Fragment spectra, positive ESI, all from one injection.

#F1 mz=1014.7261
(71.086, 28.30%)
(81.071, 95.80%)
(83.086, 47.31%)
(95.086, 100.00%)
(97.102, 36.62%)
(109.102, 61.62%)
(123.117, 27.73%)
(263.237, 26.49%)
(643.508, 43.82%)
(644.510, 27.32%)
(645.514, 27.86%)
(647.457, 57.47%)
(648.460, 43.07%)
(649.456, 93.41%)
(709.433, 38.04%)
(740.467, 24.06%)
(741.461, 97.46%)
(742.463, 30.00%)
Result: By mass alone: 123.117 C9H15+, 109.102 C8H13+, 97.102 C7H13+, 95.086 C7H11+, 83.086 C6H11+, 81.071 C6H9+, 71.086 C5H11+. No formula scored well. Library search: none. It comes off at 946 s.

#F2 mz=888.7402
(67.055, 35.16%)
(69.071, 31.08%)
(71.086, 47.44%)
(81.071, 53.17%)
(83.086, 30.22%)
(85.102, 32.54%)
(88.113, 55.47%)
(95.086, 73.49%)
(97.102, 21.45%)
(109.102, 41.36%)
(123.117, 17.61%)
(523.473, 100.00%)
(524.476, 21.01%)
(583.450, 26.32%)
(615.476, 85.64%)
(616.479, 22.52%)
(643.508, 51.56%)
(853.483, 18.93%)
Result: Best ion formula, uncertain: C58H98NO5+. This ion alone may not settle the call. It comes off at 946 s.
Peak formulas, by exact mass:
  67.055 = C5H7+
  69.071 = C5H9+
  71.086 = C5H11+
  81.071 = C6H9+
  83.086 = C6H11+
  85.102 = C6H13+
  88.113 = C5H14N+
  95.086 = C7H11+
  97.102 = C7H13+
  109.102 = C8H13+
  123.117 = C9H15+
  523.473 = C33H63O4+
  615.476 = C42H63O3+
  643.508 = C44H67O3+

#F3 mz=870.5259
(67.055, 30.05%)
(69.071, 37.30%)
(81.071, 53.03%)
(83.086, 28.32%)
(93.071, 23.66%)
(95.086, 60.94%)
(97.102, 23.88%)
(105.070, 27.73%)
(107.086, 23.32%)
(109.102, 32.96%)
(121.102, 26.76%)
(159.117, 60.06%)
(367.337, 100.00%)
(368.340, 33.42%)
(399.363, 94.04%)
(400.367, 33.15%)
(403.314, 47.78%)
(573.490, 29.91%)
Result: Best ion formula, uncertain: C47H78NNaO10P+. This ion alone may not settle the call. It comes off at 949 s.
Peak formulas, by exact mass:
  67.055 = C5H7+
  69.071 = C5H9+
  81.071 = C6H9+
  83.086 = C6H11+
  93.071 = C7H9+
  95.086 = C7H11+
  97.102 = C7H13+
  105.070 = C8H9+
  107.086 = C8H11+
  109.102 = C8H13+
  121.102 = C9H13+
  159.117 = C12H15+

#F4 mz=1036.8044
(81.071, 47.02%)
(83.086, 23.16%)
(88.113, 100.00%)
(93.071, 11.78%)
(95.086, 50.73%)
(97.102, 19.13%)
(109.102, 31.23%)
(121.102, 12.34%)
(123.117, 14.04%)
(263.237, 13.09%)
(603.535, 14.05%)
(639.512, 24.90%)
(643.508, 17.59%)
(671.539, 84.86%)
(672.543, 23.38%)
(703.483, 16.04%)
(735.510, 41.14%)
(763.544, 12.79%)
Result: By mass alone: 123.117 C9H15+, 121.102 C9H13+, 109.102 C8H13+, 97.102 C7H13+, 95.086 C7H11+, 93.071 C7H9+, 88.113 C5H14N+, 83.086 C6H11+, 81.071 C6H9+. No formula scored well. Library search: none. It comes off at 949 s.

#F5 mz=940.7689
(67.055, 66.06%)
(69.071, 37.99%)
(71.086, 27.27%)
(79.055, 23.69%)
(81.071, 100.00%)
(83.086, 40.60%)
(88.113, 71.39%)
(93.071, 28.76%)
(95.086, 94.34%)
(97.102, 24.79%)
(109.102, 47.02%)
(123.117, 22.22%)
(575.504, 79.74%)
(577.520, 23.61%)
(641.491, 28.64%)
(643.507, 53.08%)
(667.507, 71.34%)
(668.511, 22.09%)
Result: Best ion formula, uncertain: C57H107KNO6+. This ion alone may not settle the call. It comes off at 949 s.
Peak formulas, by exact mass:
  67.055 = C5H7+
  69.071 = C5H9+
  71.086 = C5H11+
  79.055 = C6H7+
  81.071 = C6H9+
  83.086 = C6H11+
  88.113 = C5H14N+
  93.071 = C7H9+
  95.086 = C7H11+
  97.102 = C7H13+
  109.102 = C8H13+
  123.117 = C9H15+
  575.504 = C37H67O4+
  577.520 = C37H69O4+
  641.491 = C39H70KO4+
  643.507 = C39H72KO4+
  667.507 = C41H72KO4+

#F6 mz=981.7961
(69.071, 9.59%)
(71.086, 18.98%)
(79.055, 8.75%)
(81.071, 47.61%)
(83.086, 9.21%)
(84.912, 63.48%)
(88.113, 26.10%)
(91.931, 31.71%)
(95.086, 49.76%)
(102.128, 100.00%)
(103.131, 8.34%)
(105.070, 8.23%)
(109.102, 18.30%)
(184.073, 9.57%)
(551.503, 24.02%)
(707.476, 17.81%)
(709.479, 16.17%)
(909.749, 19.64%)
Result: By mass alone: 109.102 C8H13+, 105.070 C8H9+, 102.128 C6H16N+, 95.086 C7H11+, 88.113 C5H14N+, 83.086 C6H11+, 81.071 C6H9+, 79.055 C6H7+, 71.086 C5H11+, 69.071 C5H9+. No formula scored well. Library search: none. It comes off at 949 s.

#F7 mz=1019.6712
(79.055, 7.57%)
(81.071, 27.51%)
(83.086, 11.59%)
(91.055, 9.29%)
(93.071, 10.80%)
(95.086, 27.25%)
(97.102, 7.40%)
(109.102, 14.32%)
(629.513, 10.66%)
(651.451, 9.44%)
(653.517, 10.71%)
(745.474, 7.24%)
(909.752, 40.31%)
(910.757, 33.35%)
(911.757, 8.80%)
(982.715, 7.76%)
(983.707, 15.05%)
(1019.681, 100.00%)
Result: By mass alone: 109.102 C8H13+, 97.102 C7H13+, 95.086 C7H11+, 93.071 C7H9+, 91.055 C7H7+, 83.086 C6H11+, 81.071 C6H9+, 79.055 C6H7+. No formula scored well. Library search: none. It comes off at 945 s.

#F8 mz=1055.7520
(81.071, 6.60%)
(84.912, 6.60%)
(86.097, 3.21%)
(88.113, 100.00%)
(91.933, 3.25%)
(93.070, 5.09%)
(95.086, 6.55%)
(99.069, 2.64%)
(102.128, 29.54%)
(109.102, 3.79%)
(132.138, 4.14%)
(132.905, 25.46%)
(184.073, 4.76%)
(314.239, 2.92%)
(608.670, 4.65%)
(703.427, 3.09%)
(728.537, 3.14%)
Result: By mass alone: 102.128 C6H16N+, 95.086 C7H11+, 93.070 C7H9+, 88.113 C5H14N+, 81.071 C6H9+. No formula scored well. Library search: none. It comes off at 947 s.

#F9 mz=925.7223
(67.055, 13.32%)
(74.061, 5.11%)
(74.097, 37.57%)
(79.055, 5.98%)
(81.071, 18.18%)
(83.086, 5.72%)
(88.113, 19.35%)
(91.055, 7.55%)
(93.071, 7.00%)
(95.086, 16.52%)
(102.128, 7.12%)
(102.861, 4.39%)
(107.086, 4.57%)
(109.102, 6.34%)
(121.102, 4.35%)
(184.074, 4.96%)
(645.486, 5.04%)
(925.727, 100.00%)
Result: The ion is C59H98NaO6+. It comes off at 946 s.
Peak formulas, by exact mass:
  67.055 = C5H7+
  79.055 = C6H7+
  81.071 = C6H9+
  83.086 = C6H11+
  91.055 = C7H7+
  93.071 = C7H9+
  95.086 = C7H11+
  107.086 = C8H11+
  109.102 = C8H13+
  121.102 = C9H13+
  925.727 = C59H98NaO6+ (precursor)

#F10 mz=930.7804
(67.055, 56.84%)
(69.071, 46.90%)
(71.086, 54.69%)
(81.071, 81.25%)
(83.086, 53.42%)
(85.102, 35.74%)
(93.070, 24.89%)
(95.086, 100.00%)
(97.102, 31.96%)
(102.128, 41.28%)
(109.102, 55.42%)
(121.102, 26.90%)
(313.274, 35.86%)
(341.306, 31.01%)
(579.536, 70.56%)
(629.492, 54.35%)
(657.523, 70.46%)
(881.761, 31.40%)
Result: By mass alone: 121.102 C9H13+, 109.102 C8H13+, 102.128 C6H16N+, 97.102 C7H13+, 95.086 C7H11+, 93.070 C7H9+, 85.102 C6H13+, 83.086 C6H11+, 81.071 C6H9+, 71.086 C5H11+, 69.071 C5H9+, 67.055 C5H7+. No formula scored well. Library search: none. It comes off at 948 s.

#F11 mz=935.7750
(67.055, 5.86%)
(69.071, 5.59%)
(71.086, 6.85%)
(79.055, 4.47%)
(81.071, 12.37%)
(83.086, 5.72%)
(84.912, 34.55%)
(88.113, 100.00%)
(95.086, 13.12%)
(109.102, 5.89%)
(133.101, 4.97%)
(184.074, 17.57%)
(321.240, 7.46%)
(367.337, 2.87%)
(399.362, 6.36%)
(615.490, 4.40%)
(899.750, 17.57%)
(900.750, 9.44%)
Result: By mass alone: 109.102 C8H13+, 95.086 C7H11+, 88.113 C5H14N+, 83.086 C6H11+, 81.071 C6H9+, 71.086 C5H11+, 69.071 C5H9+, 67.055 C5H7+. No formula scored well. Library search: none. It comes off at 948 s.

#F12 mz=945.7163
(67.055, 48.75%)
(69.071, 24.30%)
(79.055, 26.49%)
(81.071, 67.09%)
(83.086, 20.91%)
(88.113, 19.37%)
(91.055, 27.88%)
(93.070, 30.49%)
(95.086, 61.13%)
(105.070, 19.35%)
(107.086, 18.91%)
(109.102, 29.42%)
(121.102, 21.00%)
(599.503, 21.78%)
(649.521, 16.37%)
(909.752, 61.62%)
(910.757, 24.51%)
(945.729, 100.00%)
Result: By mass alone: 121.102 C9H13+, 109.102 C8H13+, 107.086 C8H11+, 105.070 C8H9+, 95.086 C7H11+, 93.070 C7H9+, 91.055 C7H7+, 88.113 C5H14N+, 83.086 C6H11+, 81.071 C6H9+, 79.055 C6H7+, 69.071 C5H9+, 67.055 C5H7+. No formula scored well. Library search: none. It comes off at 949 s.

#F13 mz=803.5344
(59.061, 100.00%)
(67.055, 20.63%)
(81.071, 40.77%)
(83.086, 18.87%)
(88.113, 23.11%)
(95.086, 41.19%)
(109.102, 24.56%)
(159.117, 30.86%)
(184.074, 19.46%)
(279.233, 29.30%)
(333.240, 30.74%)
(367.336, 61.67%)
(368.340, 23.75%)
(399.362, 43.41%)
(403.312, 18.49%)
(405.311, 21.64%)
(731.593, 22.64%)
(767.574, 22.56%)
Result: By mass alone: 159.117 C12H15+, 109.102 C8H13+, 95.086 C7H11+, 88.113 C5H14N+, 83.086 C6H11+, 81.071 C6H9+, 67.055 C5H7+, 59.061 C2H7N2+. No formula scored well. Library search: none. It comes off at 949 s.

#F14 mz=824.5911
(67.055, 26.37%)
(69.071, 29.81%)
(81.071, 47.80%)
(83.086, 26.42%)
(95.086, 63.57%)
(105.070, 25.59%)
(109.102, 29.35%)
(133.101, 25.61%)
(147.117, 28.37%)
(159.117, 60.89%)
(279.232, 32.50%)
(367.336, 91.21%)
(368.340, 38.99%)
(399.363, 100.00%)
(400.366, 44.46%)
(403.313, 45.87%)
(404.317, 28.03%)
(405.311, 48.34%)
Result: By mass alone: 159.117 C12H15+, 147.117 C11H15+, 133.101 C10H13+, 109.102 C8H13+, 105.070 C8H9+, 95.086 C7H11+, 83.086 C6H11+, 81.071 C6H9+, 69.071 C5H9+, 67.055 C5H7+. No formula scored well. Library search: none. It comes off at 947 s.

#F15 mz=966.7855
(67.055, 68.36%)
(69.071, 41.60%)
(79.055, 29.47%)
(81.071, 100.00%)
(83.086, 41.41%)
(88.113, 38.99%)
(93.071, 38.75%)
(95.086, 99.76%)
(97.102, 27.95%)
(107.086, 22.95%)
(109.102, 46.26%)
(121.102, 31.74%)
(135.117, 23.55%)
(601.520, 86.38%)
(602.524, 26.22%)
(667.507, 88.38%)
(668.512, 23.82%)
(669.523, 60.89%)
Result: By mass alone: 135.117 C10H15+, 121.102 C9H13+, 109.102 C8H13+, 107.086 C8H11+, 97.102 C7H13+, 95.086 C7H11+, 93.071 C7H9+, 88.113 C5H14N+, 83.086 C6H11+, 81.071 C6H9+, 79.055 C6H7+, 69.071 C5H9+, 67.055 C5H7+. No formula scored well. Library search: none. It comes off at 950 s.

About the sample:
Organism or sample type: Homo sapiens
Instrument: Q-Exactive
Preparation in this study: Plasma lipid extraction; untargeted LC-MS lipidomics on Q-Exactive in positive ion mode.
Method: positive mode LC-MS, Q-Exactive
Material: plasma
Clinical group: early-stage lung cancer
Title: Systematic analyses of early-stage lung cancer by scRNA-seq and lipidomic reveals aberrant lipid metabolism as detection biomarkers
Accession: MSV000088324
